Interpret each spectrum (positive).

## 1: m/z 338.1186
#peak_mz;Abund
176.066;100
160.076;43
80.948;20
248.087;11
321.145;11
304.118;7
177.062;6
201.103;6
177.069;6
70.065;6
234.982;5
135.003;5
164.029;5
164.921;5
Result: Losses from the precursor: C6H10O5 to 176.066. Low-mass fragments fit 70.065 C4H8N+. RT 0.4 min.

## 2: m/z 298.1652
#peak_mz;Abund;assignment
58.066;100;C3H8N+
101.071;63;
262.144;42;C15H20NO3+
166.123;29;C10H16NO+
298.165;17;precursor
280.155;14;C15H22NO4+
179.071;13;C10H11O3+
239.092;12;C12H15O5+
250.144;10;C14H20NO3+
193.086;9;C11H13O3+
263.147;8;
181.050;8;C9H9O4+
154.123;6;C9H16NO+
139.039;6;C7H7O3+
Result: Ion formula probably C15H24NO5+. Confidence 0.78. RT 2.7 min.

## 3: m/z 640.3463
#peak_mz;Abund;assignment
337.274;100;C21H37O3+
188.092;78;C8H14NO4+
122.060;47;C7H8NO+
140.071;44;C7H10NO2+
152.071;33;C8H10NO2+
67.055;22;C5H7+
338.278;22;
81.070;22;C6H9+
106.065;21;C7H8N+
134.061;17;C8H8NO+
92.049;16;C6H6N+
220.037;14;C7H11NO5P+
124.076;12;C7H10NO+
95.049;10;C6H7O+
Result: Ion C29H55NO12P+, likely [M+H]+ of C29H54NO12P; structure open. Confidence 0.88. RT 4.9 min.
Ranked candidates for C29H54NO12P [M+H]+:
- CCCCCC=CCC=CCCCCCCCC(=O)OCC(O)COP(=O)(O)OCCNCC1(O)OCC(O)C(O)C1O, p=0.39
- CCCCCC=CCC=CCCCCCCCC(=O)OC(CO)COP(=O)(O)OCCNCC1(O)OCC(O)C(O)C1O, p=0.27
- Hexosyl LPE 18:2, CCCCCC=CCC=CCCCCCCCC(=O)OC(CO)COP(=O)(O)OCCNC1OC(CO)C(O)C(O)C1O, p=0.06
- other, p=0.28

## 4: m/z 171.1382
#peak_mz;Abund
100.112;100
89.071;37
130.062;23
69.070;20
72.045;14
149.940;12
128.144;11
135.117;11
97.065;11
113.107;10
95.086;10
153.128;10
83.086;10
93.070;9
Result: Ion C10H19O2+, likely [M+H]+ of C10H18O2; structure open. Much of the strong signal is not assigned to this ion. RT 7.0 min.
